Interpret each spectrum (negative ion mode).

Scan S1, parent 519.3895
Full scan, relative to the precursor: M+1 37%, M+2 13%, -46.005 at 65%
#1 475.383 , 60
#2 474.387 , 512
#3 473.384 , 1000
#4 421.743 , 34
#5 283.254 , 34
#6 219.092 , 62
Ion formula C28H55O8-; adduct and structure open. This scan alone may not settle the call. (p = 0.96). Retention time: 10.4 min.
Annotated peaks: 473.384: C27H53O6- (loss of CH2O2)

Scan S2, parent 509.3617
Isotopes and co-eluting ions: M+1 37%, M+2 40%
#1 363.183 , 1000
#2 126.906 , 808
Best ion formula, uncertain: C27H54ClO6-. This ion alone may not settle the call. Some main peaks are unassigned, so the spectrum may be mixed. Retention time: 10.4 min.

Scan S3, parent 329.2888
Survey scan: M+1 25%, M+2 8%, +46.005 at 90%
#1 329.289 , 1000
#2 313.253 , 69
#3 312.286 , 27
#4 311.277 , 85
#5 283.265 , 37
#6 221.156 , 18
Best ion formula, uncertain: C20H41OS-. This scan alone may not settle the call. Retention time: 10.4 min.

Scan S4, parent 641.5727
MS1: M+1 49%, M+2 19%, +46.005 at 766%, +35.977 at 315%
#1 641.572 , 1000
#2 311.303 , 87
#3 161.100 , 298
Ion formula C39H77O6-; adduct and structure open. This scan alone may not settle the call. Retention time: 10.4 min.

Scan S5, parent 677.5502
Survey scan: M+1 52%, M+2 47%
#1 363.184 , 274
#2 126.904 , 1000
Likely inorganic or metal-containing ion. This scan alone may not settle the call. (p = 0.78). Retention time: 10.4 min.

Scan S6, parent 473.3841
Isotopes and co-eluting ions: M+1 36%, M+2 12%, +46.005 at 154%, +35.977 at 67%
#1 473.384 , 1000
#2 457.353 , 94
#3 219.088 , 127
Best ion formula, uncertain: C27H53O6-. This scan alone may not settle the call. (p = 0.82). Retention time: 10.4 min.
Annotated peaks: 219.088: C9H15O6- | 457.353: C26H49O6- (loss of CH4) | 473.384: C27H53O6- precursor

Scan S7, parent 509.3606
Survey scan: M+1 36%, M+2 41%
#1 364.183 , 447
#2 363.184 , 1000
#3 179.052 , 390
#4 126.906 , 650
Best ion formula, uncertain: C27H54ClO6-. This ion alone may not settle the call. Some main peaks are unassigned, so the spectrum may be mixed. Retention time: 10.4 min.

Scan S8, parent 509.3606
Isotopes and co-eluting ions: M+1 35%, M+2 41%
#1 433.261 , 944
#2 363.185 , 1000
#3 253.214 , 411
Best ion formula, uncertain: C27H54ClO6-. This ion alone may not settle the call. Some main peaks are unassigned, so the spectrum may be mixed. Retention time: 10.4 min.

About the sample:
Species: Asparagopsis taxiformis
MS platform: Bruker timsTOF
Material: gametophyte thalli
Time: Summer
Sampling year: 2021
This injection: temp: 29; fractiontype: H'
Study: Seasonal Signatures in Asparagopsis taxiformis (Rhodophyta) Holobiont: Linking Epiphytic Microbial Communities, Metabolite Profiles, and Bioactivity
